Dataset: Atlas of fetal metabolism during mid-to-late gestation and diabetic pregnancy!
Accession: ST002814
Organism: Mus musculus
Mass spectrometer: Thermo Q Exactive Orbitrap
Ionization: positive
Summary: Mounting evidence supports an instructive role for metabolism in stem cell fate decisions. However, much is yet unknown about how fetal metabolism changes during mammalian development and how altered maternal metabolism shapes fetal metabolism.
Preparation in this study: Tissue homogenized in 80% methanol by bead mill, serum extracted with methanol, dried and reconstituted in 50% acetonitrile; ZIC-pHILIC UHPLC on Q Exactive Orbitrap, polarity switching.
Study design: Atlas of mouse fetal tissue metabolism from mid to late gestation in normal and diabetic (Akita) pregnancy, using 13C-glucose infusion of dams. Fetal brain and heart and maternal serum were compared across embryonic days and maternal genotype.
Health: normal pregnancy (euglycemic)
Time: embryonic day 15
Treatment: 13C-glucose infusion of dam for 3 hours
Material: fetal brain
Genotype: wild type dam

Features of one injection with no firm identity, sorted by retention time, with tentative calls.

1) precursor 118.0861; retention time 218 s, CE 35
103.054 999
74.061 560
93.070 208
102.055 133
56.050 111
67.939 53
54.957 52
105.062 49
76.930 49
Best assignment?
Composition C5H12NO2+; not identified further. Much of the strong signal is not assigned to this ion.

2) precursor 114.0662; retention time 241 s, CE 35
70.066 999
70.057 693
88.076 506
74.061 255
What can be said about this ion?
C4H8N3O+; most likely C4H7N3O as [M+H]+. No structure assigned.

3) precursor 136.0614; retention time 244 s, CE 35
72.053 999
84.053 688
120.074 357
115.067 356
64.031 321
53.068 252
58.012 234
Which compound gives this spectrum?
Ion formula probably C5H6N5+. A better scan would help confirm this. Much of the strong signal is not assigned to this ion.

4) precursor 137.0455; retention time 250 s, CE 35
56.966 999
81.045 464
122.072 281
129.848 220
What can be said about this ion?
Ion formula probably C5H5N4O+. A better scan would help confirm this. Much of the strong signal is not assigned to this ion.

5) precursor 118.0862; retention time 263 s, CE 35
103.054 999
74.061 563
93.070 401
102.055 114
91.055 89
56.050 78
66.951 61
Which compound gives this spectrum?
Composition C5H12NO2+; not identified further. Much of the strong signal is not assigned to this ion.

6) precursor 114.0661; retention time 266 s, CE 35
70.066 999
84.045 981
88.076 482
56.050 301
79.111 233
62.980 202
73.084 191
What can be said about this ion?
Ion formula probably C4H8N3O+. A better scan would help confirm this.

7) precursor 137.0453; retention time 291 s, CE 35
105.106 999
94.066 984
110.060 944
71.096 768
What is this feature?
Ion formula probably C5H5N4O+. Much of the strong signal is not assigned to this ion.

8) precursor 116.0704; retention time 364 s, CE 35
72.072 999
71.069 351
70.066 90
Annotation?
Ion formula probably C5H10NO2+. Much of the strong signal is not assigned to this ion.

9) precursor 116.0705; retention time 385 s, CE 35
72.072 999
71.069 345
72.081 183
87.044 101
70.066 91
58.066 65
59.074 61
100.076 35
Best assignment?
C5H10NO2+; most likely C5H9NO2 as [M+H]+. No structure assigned. Much of the strong signal is not assigned to this ion.

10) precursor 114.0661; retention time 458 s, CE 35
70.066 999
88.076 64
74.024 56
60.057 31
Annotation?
C4H8N3O+; most likely C4H7N3O as [M+H]+. No structure assigned.

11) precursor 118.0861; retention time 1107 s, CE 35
74.061 999 C3H8NO+ (C2H4O lost)
97.008 526
56.050 408 C3H6N+ (C2H6O2 lost)
77.980 393
What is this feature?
Composition C5H12NO2+; not identified further. A better scan would help confirm this.

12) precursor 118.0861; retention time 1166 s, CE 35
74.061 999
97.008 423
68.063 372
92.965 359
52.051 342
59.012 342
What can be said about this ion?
Composition C5H12NO2+; not identified further.

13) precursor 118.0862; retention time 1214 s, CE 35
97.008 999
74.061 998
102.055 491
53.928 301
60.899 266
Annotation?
Composition C5H12NO2+; not identified further. A better scan would help confirm this. Much of the strong signal is not assigned to this ion.

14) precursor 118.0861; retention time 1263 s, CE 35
74.061 999 C3H8NO+ (C2H4O lost)
97.008 782
102.056 302 C4H8NO2+ (CH4 lost)
69.057 282
54.051 250
Best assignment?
Ion formula probably C5H12NO2+.

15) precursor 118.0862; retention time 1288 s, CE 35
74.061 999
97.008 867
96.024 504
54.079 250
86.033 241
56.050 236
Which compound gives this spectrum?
Composition C5H12NO2+; not identified further. A better scan would help confirm this. Much of the strong signal is not assigned to this ion.

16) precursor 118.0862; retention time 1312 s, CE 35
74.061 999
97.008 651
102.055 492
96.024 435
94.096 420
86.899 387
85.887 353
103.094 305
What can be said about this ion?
Ion formula probably C5H12NO2+. Much of the strong signal is not assigned to this ion.

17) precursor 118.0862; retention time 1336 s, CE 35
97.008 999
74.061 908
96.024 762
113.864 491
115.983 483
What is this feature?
Ion formula probably C5H12NO2+. Much of the strong signal is not assigned to this ion.
